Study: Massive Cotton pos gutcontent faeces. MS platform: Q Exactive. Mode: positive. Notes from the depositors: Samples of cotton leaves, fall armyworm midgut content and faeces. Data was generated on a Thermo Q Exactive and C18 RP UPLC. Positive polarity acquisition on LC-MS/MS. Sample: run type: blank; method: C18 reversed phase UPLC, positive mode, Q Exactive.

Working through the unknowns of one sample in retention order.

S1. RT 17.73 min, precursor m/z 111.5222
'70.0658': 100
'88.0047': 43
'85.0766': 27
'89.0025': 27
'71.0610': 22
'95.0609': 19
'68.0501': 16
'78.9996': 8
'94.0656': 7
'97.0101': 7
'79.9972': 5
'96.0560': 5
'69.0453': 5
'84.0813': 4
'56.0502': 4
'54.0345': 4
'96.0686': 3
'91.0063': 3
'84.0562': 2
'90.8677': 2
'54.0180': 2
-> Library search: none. Formula: undetermined.

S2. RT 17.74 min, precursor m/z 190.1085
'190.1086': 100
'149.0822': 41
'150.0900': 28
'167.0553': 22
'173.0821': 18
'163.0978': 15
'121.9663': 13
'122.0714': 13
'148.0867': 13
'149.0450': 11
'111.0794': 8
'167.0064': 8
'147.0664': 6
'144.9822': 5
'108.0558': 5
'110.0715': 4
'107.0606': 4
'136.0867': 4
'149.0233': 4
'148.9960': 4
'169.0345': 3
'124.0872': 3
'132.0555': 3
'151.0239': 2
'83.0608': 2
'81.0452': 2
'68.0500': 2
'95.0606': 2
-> Tentative composition C9H12N5+.
Fragment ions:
68.0500 C4H6N+
81.0452 C4H5N2+
83.0608 C4H7N2+
95.0606 C5H7N2+ loss of C4H5N3
107.0606 C6H7N2+ loss of C3H5N3
108.0558 C5H6N3+ loss of C4H6N2
110.0715 C5H8N3+ loss of C4H4N2
122.0714 C6H8N3+ loss of C3H4N2
124.0872 C6H10N3+ loss of C3H2N2
132.0555 C7H6N3+ loss of C2H6N2
136.0867 C7H10N3+ loss of C2H2N2
147.0664 C7H7N4+ loss of C2H5N
148.0867 C8H10N3+ loss of CH2N2
149.0822 C7H9N4+ loss of C2H3N
150.0900 C7H10N4+•
163.0978 C8H11N4+ loss of HCN
173.0821 C9H9N4+ loss of NH3
190.1086 C9H12N5+ (precursor)

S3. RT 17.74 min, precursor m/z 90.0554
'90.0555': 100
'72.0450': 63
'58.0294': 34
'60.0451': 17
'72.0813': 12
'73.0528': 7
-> Ion C3H8NO2+, likely [M+H]+ of C3H7NO2; structure open.
Candidates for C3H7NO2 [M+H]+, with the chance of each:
Alanine, CC(N)C(=O)O: 22%
methoxyacetamide, COCC(N)=O: 3%
2-aminocyclopropane-1,1-diol, NC1CC1(O)O: 3%
not listed: 72%
Fragment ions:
58.0294 C2H4NO+ loss of CH4O
60.0451 C2H6NO+ loss of CH2O
72.0450 C3H6NO+ loss of H2O
90.0555 C3H8NO2+ (precursor)

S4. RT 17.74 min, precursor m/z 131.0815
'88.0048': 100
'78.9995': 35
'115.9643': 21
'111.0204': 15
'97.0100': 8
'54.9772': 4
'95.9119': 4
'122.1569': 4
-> Tentative composition C5H11N2O2+. This ion alone may not settle the call. Some main peaks are unassigned, so the spectrum may be mixed.

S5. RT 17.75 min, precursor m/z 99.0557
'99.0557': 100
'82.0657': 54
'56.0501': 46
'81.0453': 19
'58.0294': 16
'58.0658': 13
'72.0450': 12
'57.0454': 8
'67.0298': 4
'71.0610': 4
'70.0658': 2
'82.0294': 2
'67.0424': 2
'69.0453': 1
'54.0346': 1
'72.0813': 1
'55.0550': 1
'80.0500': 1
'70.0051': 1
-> Ion formula C4H7N2O+; adduct and structure open.
Fragment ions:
56.0501 C3H6N+ loss of HNCO
57.0454 C2H5N2+ loss of C2H2O
58.0294 C2H4NO+ loss of C2H3N
67.0298 C3H3N2+ loss of CH4O
71.0610 C3H7N2+ loss of CO
72.0450 C3H6NO+ loss of HCN
81.0453 C4H5N2+ loss of H2O
82.0294 C4H4NO+ loss of NH3
99.0557 C4H7N2O+ (precursor)

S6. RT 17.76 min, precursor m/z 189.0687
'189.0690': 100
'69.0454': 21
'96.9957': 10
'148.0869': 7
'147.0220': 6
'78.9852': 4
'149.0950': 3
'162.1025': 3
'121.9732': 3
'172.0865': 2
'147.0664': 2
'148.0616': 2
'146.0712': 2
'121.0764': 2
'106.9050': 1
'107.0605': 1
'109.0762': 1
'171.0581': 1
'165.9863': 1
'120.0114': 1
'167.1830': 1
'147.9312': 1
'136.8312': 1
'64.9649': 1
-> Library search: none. Formula: undetermined. Losses from the precursor: C3H6 to 147.0220. Fragments with one fitting formula: 109.0762 C6H9N2+, 69.0454 C3H5N2+.

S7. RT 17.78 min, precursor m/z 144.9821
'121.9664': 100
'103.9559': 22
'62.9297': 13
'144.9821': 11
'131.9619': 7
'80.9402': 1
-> Reads as inorganic or metal-containing ion.

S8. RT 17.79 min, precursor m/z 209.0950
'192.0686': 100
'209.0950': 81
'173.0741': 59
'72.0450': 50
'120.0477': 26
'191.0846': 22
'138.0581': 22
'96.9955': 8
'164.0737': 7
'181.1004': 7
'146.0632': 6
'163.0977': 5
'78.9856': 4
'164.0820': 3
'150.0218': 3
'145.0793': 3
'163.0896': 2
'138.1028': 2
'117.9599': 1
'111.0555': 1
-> Tentative composition C7H17N2O3S+. The call may need more than this one scan.
Fragment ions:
72.0450 C3H6NO+
78.9856 CH3O2S+
96.9955 CH5O3S+
120.0477 C4H10NOS+ loss of C3H7NO2
138.0581 C4H12NO2S+ loss of C3H5NO
146.0632 C6H12NOS+ loss of CH5NO2
164.0737 C6H14NO2S+ loss of CH3NO
173.0741 C7H13N2OS+ loss of 2 H2O
181.1004 C6H17N2O2S+ loss of CO
191.0846 C7H15N2O2S+ loss of H2O
192.0686 C7H14NO3S+ loss of NH3
209.0950 C7H17N2O3S+ (precursor)

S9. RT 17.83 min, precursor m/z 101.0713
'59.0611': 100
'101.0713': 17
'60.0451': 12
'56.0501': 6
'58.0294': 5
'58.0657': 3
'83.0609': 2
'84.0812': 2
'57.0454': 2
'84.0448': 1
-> Ion C4H9N2O+, likely [M+H]+ of C4H8N2O; structure open. Likely class: Carboxylic acids and derivatives.
Candidates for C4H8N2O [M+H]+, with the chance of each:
N-(1-aminoethylidene)acetamide, CC(=O)N=C(C)N: 20%
N-(methyliminomethyl)acetamide, CN=CNC(C)=O: 5%
not listed: 75%
Fragment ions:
56.0501 C3H6N+ loss of CH3NO
58.0294 C2H4NO+ loss of C2H5N
59.0611 C2H7N2+ loss of C2H2O
60.0451 C2H6NO+ loss of C2H3N
101.0713 C4H9N2O+ (precursor)

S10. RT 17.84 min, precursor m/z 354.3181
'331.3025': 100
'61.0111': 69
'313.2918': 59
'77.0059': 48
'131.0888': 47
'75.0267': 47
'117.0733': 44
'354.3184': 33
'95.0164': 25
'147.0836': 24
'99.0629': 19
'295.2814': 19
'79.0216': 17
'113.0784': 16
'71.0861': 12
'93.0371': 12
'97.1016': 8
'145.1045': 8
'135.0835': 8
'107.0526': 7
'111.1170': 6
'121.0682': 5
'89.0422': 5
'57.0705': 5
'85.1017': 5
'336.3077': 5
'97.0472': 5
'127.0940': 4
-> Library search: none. Formula: undetermined. Fragments with one fitting formula: 111.1170 C8H15+, 97.1016 C7H13+, 71.0861 C5H11+, 57.0705 C4H9+.

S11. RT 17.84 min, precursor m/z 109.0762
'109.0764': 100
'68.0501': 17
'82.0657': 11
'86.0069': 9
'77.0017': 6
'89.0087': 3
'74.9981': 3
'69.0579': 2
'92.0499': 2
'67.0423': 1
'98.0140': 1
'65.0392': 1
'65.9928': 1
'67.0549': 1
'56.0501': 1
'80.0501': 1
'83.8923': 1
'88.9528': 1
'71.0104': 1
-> Tentative composition C6H9N2+. This ion alone may not settle the call.
Fragment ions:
56.0501 C3H6N+ loss of C3H3N
65.0392 C5H5+ loss of CH4N2
67.0549 C5H7+ loss of CH2N2
68.0501 C4H6N+ loss of C2H3N
82.0657 C5H8N+ loss of HCN
92.0499 C6H6N+ loss of NH3
109.0764 C6H9N2+ (precursor)

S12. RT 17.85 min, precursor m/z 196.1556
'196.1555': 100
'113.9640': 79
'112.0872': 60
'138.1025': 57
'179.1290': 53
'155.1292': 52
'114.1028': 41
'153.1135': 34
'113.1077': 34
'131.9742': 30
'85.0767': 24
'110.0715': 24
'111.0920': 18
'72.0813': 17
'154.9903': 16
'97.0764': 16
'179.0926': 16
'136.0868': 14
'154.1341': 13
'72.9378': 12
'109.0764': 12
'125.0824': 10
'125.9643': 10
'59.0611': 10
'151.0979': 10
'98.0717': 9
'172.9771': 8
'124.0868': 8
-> Ion formula C9H18N5+; adduct and structure open.
Fragment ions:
59.0611 C2H7N2+
72.0813 C4H10N+
85.0767 C4H9N2+
97.0764 C5H9N2+ loss of C4H9N3
98.0717 C4H8N3+ loss of C5H10N2
109.0764 C6H9N2+ loss of C3H9N3
110.0715 C5H8N3+ loss of C4H10N2
111.0920 C6H11N2+ loss of C3H7N3
112.0872 C5H10N3+ loss of C4H8N2
113.1077 C6H13N2+ loss of C3H5N3
114.1028 C5H12N3+ loss of C4H6N2
124.0868 C6H10N3+ loss of C3H8N2
125.0824 C5H9N4+ loss of C4H9N
136.0868 C7H10N3+ loss of C2H8N2
138.1025 C7H12N3+ loss of C2H6N2
151.0979 C7H11N4+ loss of C2H7N
153.1135 C7H13N4+ loss of C2H5N
154.1341 C8H16N3+ loss of CH2N2
155.1292 C7H15N4+ loss of C2H3N
179.1290 C9H15N4+ loss of NH3
196.1555 C9H18N5+ (precursor)

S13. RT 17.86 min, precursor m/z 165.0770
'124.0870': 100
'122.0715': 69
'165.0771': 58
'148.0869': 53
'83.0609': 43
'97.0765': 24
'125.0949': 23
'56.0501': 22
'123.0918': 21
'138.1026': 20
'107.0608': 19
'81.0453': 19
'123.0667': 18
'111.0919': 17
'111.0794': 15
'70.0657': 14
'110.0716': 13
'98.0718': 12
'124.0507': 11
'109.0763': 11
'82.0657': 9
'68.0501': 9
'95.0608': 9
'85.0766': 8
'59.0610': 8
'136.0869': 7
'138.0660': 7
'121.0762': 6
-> Ion C7H9N4O+, likely [M+H]+ of C7H8N4O; structure open.
Fragment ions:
56.0501 C3H6N+
68.0501 C4H6N+ loss of C3H3N3O
70.0657 C4H8N+ loss of C3HN3O
81.0453 C4H5N2+ loss of C3H4N2O
82.0657 C5H8N+ loss of C2HN3O
83.0609 C4H7N2+ loss of C3H2N2O
95.0608 C5H7N2+ loss of C2H2N2O
97.0765 C5H9N2+ loss of C2N2O
98.0718 C4H8N3+ loss of C3HNO
107.0608 C6H7N2+ loss of CH2N2O
109.0763 C6H9N2+ loss of CN2O
110.0716 C5H8N3+ loss of C2HNO
122.0715 C6H8N3+ loss of HNCO
123.0667 C5H7N4+ loss of C2H2O
124.0507 C5H6N3O+ loss of C2H3N
138.0660 C6H8N3O+ loss of HCN
165.0771 C7H9N4O+ (precursor)

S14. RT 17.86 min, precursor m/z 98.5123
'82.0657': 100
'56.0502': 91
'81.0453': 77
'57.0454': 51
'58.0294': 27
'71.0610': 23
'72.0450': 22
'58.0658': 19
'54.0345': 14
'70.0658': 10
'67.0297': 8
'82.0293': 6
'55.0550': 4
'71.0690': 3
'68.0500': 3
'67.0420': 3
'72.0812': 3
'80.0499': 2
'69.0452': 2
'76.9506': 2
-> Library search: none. Formula: undetermined.

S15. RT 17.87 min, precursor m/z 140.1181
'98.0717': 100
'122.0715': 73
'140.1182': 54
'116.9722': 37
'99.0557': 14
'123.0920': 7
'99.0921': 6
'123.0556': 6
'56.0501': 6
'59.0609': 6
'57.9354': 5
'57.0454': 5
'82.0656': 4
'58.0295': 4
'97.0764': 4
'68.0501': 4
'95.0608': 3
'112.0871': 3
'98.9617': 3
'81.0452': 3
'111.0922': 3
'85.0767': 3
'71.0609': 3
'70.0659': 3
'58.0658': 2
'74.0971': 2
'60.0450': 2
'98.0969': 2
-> Ion formula C7H14N3+; adduct and structure open.
